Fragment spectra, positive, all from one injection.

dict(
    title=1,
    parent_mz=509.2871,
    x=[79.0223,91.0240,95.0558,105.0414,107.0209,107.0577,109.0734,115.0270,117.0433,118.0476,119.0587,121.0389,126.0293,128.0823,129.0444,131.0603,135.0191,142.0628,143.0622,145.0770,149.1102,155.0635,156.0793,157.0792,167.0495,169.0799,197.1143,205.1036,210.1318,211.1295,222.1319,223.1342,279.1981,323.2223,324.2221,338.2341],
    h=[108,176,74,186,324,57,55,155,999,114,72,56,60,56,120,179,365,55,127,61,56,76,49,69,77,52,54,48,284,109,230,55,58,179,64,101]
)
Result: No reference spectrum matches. Formula: undetermined. Small ions: 131.0603 C8H7N2+, 129.0444 C8H5N2+. Elutes at 214 s.

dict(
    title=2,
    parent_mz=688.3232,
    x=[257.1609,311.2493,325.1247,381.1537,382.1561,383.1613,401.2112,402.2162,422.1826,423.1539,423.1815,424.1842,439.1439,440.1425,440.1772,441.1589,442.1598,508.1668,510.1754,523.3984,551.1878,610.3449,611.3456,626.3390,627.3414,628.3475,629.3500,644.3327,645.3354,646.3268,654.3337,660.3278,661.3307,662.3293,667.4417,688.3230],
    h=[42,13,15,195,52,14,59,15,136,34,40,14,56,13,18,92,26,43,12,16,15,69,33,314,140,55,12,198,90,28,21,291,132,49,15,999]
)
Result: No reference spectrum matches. Formula: undetermined. Neutral losses: CO to 660.3278, CO2 to 644.3327. Elutes at 261 s.

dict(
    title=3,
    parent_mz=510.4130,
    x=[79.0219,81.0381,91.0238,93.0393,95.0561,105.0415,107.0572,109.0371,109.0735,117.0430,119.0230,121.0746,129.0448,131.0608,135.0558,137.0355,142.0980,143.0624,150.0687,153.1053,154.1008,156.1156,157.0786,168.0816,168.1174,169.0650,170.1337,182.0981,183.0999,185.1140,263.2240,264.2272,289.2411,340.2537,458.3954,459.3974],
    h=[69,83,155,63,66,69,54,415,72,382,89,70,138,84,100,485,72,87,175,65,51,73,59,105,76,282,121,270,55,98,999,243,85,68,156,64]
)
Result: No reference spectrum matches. Formula: undetermined. Small ions: 131.0608 C8H7N2+, 129.0448 C8H5N2+. Elutes at 272 s.

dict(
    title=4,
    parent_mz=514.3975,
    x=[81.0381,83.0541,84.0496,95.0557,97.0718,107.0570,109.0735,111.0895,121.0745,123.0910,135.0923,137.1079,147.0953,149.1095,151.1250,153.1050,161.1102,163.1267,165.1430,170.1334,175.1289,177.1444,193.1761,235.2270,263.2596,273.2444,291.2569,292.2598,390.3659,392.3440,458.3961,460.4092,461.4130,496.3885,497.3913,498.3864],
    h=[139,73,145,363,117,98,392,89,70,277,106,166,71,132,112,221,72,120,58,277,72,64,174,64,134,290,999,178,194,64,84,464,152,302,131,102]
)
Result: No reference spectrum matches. Formula: undetermined. Small ions: 137.1079 C8H13N2+, 135.0923 C8H11N2+. Elutes at 330 s.

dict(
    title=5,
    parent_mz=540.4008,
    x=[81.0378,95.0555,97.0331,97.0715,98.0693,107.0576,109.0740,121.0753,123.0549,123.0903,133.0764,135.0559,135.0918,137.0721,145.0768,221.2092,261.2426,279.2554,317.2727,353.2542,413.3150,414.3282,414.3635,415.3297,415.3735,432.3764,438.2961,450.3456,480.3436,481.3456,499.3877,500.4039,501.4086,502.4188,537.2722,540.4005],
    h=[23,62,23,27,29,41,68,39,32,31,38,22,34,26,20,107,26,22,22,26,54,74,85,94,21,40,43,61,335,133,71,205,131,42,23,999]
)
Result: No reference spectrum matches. Formula: undetermined. Small ions: 135.0918 C8H11N2+, 133.0764 C8H9N2+, 123.0549 C6H7N2O+. Elutes at 341 s.

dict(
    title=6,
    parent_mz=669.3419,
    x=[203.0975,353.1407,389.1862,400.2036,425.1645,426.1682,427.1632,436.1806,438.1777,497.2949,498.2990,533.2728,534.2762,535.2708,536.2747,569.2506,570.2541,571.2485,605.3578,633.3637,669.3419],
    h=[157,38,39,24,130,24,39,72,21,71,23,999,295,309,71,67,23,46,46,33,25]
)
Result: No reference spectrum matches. Tentative formulas, best first: C33H53N2O10S+ 0.16. Elutes at 366 s.

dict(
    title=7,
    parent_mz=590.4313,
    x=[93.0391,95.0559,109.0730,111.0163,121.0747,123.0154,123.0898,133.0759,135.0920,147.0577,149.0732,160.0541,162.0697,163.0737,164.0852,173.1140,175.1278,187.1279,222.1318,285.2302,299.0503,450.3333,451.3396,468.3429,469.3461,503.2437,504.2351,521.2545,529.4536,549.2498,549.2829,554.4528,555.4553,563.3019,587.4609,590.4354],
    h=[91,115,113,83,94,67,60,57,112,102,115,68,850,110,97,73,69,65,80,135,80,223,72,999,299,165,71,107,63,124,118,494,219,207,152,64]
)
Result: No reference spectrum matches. Formula: undetermined. Neutral losses: HCl to 554.4528. Small ions: 135.0920 C8H11N2+, 133.0759 C8H9N2+. Elutes at 390 s.

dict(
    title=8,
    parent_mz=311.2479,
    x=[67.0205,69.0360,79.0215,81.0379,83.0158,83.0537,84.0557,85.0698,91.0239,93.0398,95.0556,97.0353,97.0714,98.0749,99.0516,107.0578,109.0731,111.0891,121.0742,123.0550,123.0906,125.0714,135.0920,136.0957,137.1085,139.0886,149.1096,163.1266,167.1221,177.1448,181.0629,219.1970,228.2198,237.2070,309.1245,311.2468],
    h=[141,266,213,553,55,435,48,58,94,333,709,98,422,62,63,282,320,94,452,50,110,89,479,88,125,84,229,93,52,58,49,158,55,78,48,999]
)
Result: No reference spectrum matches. Formula: undetermined. Small ions: 135.0920 C8H11N2+. Elutes at 404 s.

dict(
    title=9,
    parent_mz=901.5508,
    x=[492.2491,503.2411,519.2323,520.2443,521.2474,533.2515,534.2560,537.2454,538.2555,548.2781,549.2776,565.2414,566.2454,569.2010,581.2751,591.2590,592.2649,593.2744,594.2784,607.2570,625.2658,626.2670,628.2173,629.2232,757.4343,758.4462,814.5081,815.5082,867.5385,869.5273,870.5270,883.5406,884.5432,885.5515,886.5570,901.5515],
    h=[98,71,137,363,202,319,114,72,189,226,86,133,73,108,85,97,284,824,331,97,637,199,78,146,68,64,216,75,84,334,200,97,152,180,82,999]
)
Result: Tentative composition C55H73N4O7+. The call may need more than this one scan. Elutes at 449 s.
Chance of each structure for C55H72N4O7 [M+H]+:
- 0.28 C=Cc1c(C)c2cc3nc(c4c5[nH]c(cc6nc(cc1[nH]2)C(C=O)=C6CC)c(C)c5C(=O)C4(O)C(=O)OC)C(CCC(=O)OCC=C(C)CCCC(C)CCCC(C)CCCC(C)C)C3C
- 0.72 none of these
Peak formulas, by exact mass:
- 492.2491 = C28H34N3O5+
- 520.2443 = C29H34N3O6+
- 521.2474 = C38H33O2+
- 538.2555 = C29H36N3O7+
- 569.2010 = C31H29N4O7+
- 581.2751 = C34H37N4O5+
- 591.2590 = C35H35N4O5+
- 593.2744 = C35H37N4O5+
- 625.2658 = C35H37N4O7+
- 815.5082 = C51H67N4O5+
- 870.5270 = C54H70N4O6+•
- 884.5432 = C55H72N4O6+•
- 901.5515 = C55H73N4O7+ precursor

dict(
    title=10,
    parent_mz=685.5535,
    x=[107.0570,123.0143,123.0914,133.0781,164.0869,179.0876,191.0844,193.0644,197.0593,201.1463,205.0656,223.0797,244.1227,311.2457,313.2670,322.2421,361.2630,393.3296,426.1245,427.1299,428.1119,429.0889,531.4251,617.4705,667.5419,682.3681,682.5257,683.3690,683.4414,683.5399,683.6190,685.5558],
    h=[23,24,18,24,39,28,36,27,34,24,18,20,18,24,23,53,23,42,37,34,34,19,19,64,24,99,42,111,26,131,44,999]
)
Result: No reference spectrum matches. Formula: undetermined. Neutral losses: H2O to 667.5419. Small ions: 123.0914 C7H11N2+. Elutes at 455 s.

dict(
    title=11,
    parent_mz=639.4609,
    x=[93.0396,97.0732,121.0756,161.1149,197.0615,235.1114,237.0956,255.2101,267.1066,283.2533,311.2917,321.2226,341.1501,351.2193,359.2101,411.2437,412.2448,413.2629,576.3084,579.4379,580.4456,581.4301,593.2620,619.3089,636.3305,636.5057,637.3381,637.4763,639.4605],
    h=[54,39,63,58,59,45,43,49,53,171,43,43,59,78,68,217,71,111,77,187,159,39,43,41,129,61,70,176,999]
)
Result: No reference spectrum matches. Formula: undetermined. Neutral losses: C2H4O2 to 579.4379. Small ions: 121.0756 C7H9N2+. Elutes at 459 s.

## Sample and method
Species: Moorena bouillonii
Acquired on: impact HD
Study design: Crude extracts of field-collected -cultured Moorena bouillonii and related Lyngbya cyanobacteria from many tropical sites were profiled by LC-MS/MS for molecular networking. Samples include QC and analysis blanks; sites include shrimp-associated and non-associated collections.
Sample metadata: latitude and longitude as deposited: 13.44 N, 144.64 E; shrimp association: nonshrimp; extract: dichloromethane-methanol (2:1); material: cyanobacterial biomass; setting: Guam
Study: Moorena bouillonii extracts
Keywords: Cyanobacterium, Moorena bouillonii
